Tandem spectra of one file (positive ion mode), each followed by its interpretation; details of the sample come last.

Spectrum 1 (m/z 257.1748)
81.0705 27 C6H9+
95.0860 50 C7H11+
97.0653 37 C6H9O+
107.0859 31 C8H11+
109.1015 32 C8H13+
119.0858 45 C9H11+
121.1014 40
123.0807 29
133.1013 30
135.1169 30
147.1169 32
151.1482 32 C11H19+
161.1326 25 C12H17+ (loss of C2H8O4)
175.1482 100 C13H19+ (loss of CH6O4)
193.1588 85 C13H21O+ (loss of CH2O2 + H2O)
203.1431 26 C14H19O+ (loss of 3 H2O)
221.1536 76 C14H21O2+ (loss of 2 H2O)
257.1747 46 C14H25O4+ (precursor)
C14H25O4+; most likely C14H24O4 as [M+H]+. No structure assigned. Estimated probability 0.88. It comes off at 8.1 min.

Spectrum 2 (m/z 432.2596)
81.0705 23 C6H9+
93.0704 17 C7H9+
95.0861 41 C7H11+
97.0653 100 C6H9O+
99.0446 67 C5H7O2+
99.0809 21 C6H11O+
101.0602 39 C5H9O2+
107.0860 25 C8H11+
109.0652 43 C7H9O+
109.1016 30 C8H13+
111.0808 34 C7H11O+
113.0601 85 C6H9O2+
115.0757 26 C6H11O2+
121.1015 23
123.0807 53
127.0756 24 C7H11O2+
137.0962 22
169.0861 30 C9H13O3+
C21H38NO8+; most likely C21H34O8 as [M+NH4]+. No structure assigned. Estimated probability 0.79. It comes off at 8.3 min.

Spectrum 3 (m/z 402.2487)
93.0704 16 C7H9+
95.0860 36 C7H11+
97.0653 46 C6H9O+
99.0445 40 C5H7O2+
107.0859 39 C8H11+
109.0652 32 C7H9O+
109.1015 35 C8H13+
111.0444 16 C6H7O2+
111.0808 27 C7H11O+
113.0600 31 C6H9O2+
119.0858 17 C9H11+
121.1014 28
123.0807 100
123.1170 19
125.0963 19
133.1013 17
137.0962 24
139.0754 21
Best ion formula, uncertain: C20H36NO7+. Estimated probability 0.80. It comes off at 8.3 min.

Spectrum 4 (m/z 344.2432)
95.0496 20 C6H7O+
95.0860 39 C7H11+
107.0858 26 C8H11+
109.1014 32 C8H13+
119.0857 21 C9H11+
121.1013 27
123.0806 23
123.1170 20
133.1012 28
135.1168 77
209.1535 22 C13H21O2+
227.1797 22 C17H23+
245.1898 40 C17H25O+ (loss of CH9NO4)
263.2003 75 C17H27O2+ (loss of CH7NO3)
273.1853 33 C18H25O2+ (loss of H9NO3)
291.1952 100
309.2053 48
327.2161 70
C18H34NO5+; most likely C18H30O5 as [M+NH4]+. No structure assigned. Estimated probability 0.96. It comes off at 8.4 min.

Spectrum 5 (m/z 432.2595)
81.0705 24 C6H9+
85.0654 27 C5H9O+
95.0861 49 C7H11+
97.0653 100 C6H9O+
99.0446 79 C5H7O2+
101.0602 32 C5H9O2+
107.0860 34 C8H11+
109.0652 47 C7H9O+
109.1016 42 C8H13+
111.0444 25 C6H7O2+
111.0808 44 C7H11O+
113.0601 74 C6H9O2+
115.0757 27 C6H11O2+
121.1015 32
123.0807 66
137.0962 27
139.0755 23
169.0862 27 C9H13O3+
C21H38NO8+; most likely C21H34O8 as [M+NH4]+. No structure assigned. Estimated probability 0.79. It comes off at 8.2 min.

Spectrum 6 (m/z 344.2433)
95.0860 34 C7H11+
97.0652 25 C6H9O+
107.0859 27 C8H11+
109.0651 31 C7H9O+
109.1015 32 C8H13+
121.1014 31
123.0806 39
135.1168 30
137.0961 24
187.1481 26 C14H19+
227.1793 28 C17H23+
231.1380 22 C15H19O2+
245.1899 53 C17H25O+ (loss of CH9NO4)
263.2004 65 C17H27O2+ (loss of CH7NO3)
273.1847 49 C18H25O2+ (loss of H9NO3)
291.1952 100
309.2057 47
327.2163 22
C18H34NO5+; most likely C18H30O5 as [M+NH4]+. No structure assigned. Estimated probability 0.96. It comes off at 8.1 min.

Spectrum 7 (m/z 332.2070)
81.0705 35 C6H9+
95.0860 58 C7H11+
97.0653 55 C6H9O+
99.0445 30 C5H7O2+
99.0809 50 C6H11O+
101.0601 40 C5H9O2+
107.0859 33 C8H11+
109.0652 47 C7H9O+
109.1015 45 C8H13+
111.0808 59 C7H11O+
113.0600 100 C6H9O2+
121.1014 44
123.0807 45
177.1275 48 C12H17O+
205.1224 41 C13H17O2+
251.2006 55
255.1591 34 C14H23O4+ (loss of C2H7NO2)
279.1953 33
Best ion formula, uncertain: C16H30NO6+. This scan alone may not settle the call. Estimated probability 0.88. It comes off at 8.2 min.

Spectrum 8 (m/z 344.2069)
81.0705 29 C6H9+
95.0860 30 C7H11+
97.0652 24 C6H9O+
107.0859 31 C8H11+
109.0651 100 C7H9O+
109.1015 24 C8H13+
121.1014 23
123.0806 94
135.1169 37
141.0910 23 C8H13O2+
151.0754 28 C9H11O2+
169.0859 48 C9H13O3+
209.1535 25 C13H21O2+
263.2004 38
291.1951 39
309.2054 31
327.1792 26
327.2163 32
C17H30NO6+; most likely C17H26O6 as [M+NH4]+. No structure assigned. Estimated probability 0.86. It comes off at 8.4 min.

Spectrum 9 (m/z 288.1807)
93.0704 27 C7H9+
95.0860 43 C7H11+
97.0653 36 C6H9O+
101.0602 43 C5H9O2+
107.0859 43 C8H11+
109.1015 33 C8H13+
111.0808 75 C7H11O+
113.0600 31 C6H9O2+
119.0858 33 C9H11+
123.0807 41
135.1169 46
153.0910 37 C9H13O2+
175.1482 43 C13H19+
189.1638 28
207.1744 30
211.1692 48 C13H23O2+ (loss of CH3NO3)
235.1692 35
253.1798 100
C14H26NO5+; most likely C14H22O5 as [M+NH4]+. No structure assigned. This scan alone may not settle the call. Estimated probability 0.80. It comes off at 8.4 min.

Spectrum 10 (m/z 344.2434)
95.0860 41 C7H11+
97.0652 32 C6H9O+
107.0859 37 C8H11+
109.0651 33 C7H9O+
109.1015 39 C8H13+
121.1014 44
123.0807 48
123.1170 39
133.1013 24
135.1169 28
137.0961 26
165.1274 26 C11H17O+
245.1899 43 C17H25O+ (loss of CH9NO4)
263.2004 64 C17H27O2+ (loss of CH7NO3)
273.1848 39 C18H25O2+ (loss of H9NO3)
291.1953 100
309.2057 56
327.2164 31
C18H34NO5+; most likely C18H30O5 as [M+NH4]+. No structure assigned. Estimated probability 0.97. It comes off at 8.2 min.

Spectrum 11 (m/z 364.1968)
81.0706 25 C6H9+
83.0498 34 C5H7O+
85.0655 46 C5H9O+
93.0705 32 C7H9+
95.0498 23 C6H7O+
95.0861 45 C7H11+
97.0654 73 C6H9O+
99.0446 100 C5H7O2+
101.0602 36 C5H9O2+
107.0861 21 C8H11+
109.0652 25 C7H9O+
109.1016 31 C8H13+
111.0809 73 C7H11O+
113.0601 56 C6H9O2+
115.0758 20 C6H11O2+
121.1016 21
123.0808 33
137.0964 20
Best ion formula, uncertain: C16H30NO8+. Estimated probability 0.76. It comes off at 8.3 min.

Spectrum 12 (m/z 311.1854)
81.0705 27 C6H9+
85.0654 46 C5H9O+
93.0704 26 C7H9+
95.0861 62 C7H11+
97.0653 93 C6H9O+
99.0445 48 C5H7O2+
107.0860 44 C8H11+
109.0652 37 C7H9O+
109.1016 53 C8H13+
111.0808 44 C7H11O+
113.0601 76 C6H9O2+
119.0858 30 C9H11+
121.1015 45
123.0807 100
123.1171 25
133.1013 26
137.0962 51
179.1067 33 C11H15O2+
The ion is C17H27O5+. This scan alone may not settle the call. Estimated probability 0.97. It comes off at 8.1 min.

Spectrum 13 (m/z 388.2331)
81.0705 17 C6H9+
85.0654 18 C5H9O+
93.0704 18 C7H9+
95.0860 38 C7H11+
97.0653 45 C6H9O+
99.0445 42 C5H7O2+
107.0859 34 C8H11+
109.0652 29 C7H9O+
109.1015 38 C8H13+
111.0808 25 C7H11O+
113.0600 57 C6H9O2+
119.0858 19 C9H11+
121.1014 47
123.0807 100
133.1013 18
137.0961 25
149.1326 17 C11H17+
289.2159 19
Best ion formula, uncertain: C19H34NO7+. Estimated probability 0.80. It comes off at 8.1 min.

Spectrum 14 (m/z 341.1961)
81.0705 18 C6H9+
95.0861 59 C7H11+
97.0653 100 C6H9O+
99.0446 22 C5H7O2+
99.0809 20 C6H11O+
107.0860 27 C8H11+
109.0652 25 C7H9O+
109.1016 48 C8H13+
111.0444 17 C6H7O2+
111.0808 24 C7H11O+
113.0601 29 C6H9O2+
115.0757 22 C6H11O2+
119.0859 17 C9H11+
121.1015 37
123.0807 80
137.0962 31
141.0911 30 C8H13O2+
341.1936 17 C18H29O6+ (precursor)
Best ion formula, uncertain: C18H29O6+. Estimated probability 0.80. It comes off at 8.2 min.

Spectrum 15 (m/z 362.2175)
81.0705 33 C6H9+
85.0654 100 C5H9O+
93.0704 34 C7H9+
95.0861 41 C7H11+
97.0653 77 C6H9O+
99.0446 67 C5H7O2+
99.0809 23 C6H11O+
101.0602 37 C5H9O2+
107.0860 43 C8H11+
109.0652 28 C7H9O+
109.1016 66 C8H13+
111.0808 31 C7H11O+
113.0601 32 C6H9O2+
121.0651 23 C8H9O+
121.1015 28
123.0807 43
123.1171 24
125.0963 27
C17H32NO7+; most likely C17H28O7 as [M+NH4]+. No structure assigned. Estimated probability 0.86. It comes off at 8.2 min.

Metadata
Source given for the study: environmental samples
Acquired on: Q Exactive
Study design: Dissolved organic matter from seawater collected during a student cruise in the California Current Ecosystem was extracted on PPL cartridges and profiled by LC-MS.
Material: seawater dissolved organic matter
Setting: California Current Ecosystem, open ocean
Extract: solid-phase extraction, PPL cartridge
Dataset: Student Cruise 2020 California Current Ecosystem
Tags: DOM, Ocean, CCE
